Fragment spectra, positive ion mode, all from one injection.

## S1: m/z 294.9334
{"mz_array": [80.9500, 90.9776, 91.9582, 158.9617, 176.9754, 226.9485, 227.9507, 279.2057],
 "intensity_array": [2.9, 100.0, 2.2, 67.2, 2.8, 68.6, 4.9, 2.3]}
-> Likely inorganic or metal-containing ion. Confidence 0.80. Observed at 9.9 min.

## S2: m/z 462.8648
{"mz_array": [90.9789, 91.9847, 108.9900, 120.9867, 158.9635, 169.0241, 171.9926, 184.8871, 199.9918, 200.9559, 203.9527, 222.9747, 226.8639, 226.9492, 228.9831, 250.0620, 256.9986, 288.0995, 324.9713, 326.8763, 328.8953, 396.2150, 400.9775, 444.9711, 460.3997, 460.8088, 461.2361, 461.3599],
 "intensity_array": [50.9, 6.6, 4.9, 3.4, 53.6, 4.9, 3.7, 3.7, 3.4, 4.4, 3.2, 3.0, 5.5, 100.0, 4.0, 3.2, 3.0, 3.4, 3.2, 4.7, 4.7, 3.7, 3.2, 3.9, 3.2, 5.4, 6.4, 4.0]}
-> Likely inorganic or metal-containing ion. Confidence 0.80. Observed at 9.9 min.

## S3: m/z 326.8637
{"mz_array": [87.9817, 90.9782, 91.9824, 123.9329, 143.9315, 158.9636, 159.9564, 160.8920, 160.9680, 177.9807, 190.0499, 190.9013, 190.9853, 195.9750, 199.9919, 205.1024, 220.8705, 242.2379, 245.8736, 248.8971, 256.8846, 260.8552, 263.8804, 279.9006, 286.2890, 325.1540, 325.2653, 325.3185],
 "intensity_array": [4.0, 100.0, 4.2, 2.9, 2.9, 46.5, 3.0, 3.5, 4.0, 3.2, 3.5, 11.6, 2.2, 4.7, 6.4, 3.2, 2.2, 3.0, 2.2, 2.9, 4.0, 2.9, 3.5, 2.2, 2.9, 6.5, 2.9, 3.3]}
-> Likely inorganic or metal-containing ion. Confidence 0.80. Observed at 9.9 min.

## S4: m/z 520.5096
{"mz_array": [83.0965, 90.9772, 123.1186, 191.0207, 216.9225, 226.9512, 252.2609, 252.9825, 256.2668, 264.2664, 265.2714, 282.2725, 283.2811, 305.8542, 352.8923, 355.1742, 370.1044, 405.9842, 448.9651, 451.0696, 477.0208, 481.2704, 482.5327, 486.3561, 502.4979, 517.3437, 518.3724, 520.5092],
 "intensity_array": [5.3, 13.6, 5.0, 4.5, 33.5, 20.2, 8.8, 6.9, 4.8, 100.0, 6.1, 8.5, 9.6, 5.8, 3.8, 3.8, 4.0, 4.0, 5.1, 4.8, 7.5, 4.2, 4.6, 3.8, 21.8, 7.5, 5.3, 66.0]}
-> The ion is C34H66NO2+. Observed at 9.8 min.

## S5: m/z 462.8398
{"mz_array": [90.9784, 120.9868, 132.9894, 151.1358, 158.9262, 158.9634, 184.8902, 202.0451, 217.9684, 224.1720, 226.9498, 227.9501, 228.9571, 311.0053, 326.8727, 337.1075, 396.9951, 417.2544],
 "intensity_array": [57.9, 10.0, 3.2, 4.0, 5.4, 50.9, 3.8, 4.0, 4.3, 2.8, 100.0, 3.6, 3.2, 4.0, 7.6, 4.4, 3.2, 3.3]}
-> Likely inorganic or metal-containing ion. Confidence 0.80. Observed at 9.8 min.

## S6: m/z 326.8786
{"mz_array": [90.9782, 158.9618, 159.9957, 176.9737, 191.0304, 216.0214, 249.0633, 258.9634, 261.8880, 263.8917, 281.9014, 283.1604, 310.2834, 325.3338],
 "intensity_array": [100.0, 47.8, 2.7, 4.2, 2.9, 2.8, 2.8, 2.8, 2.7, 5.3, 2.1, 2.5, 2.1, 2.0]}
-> Reads as salt cluster ion (C2H6O6Cl2Na4K+). Confidence 0.97. Observed at 9.9 min.

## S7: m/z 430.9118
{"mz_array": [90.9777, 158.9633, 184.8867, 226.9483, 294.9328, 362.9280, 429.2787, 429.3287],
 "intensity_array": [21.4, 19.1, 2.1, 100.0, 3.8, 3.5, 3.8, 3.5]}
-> Likely inorganic or metal-containing ion. Confidence 0.80. Observed at 9.9 min.

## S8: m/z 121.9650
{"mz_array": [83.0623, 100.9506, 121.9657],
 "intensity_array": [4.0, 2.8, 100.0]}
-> Likely inorganic or metal-containing ion. This scan alone may not settle the call. Confidence 0.69. Observed at 9.9 min.

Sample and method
Sample origin: Homo sapiens
MS platform: impact
Extract: ethanol-water (9:1)
Time: day 0
Clinical group: healthy
Material: feces
Method: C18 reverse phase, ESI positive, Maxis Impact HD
Title: Malawi Legume Study
Repository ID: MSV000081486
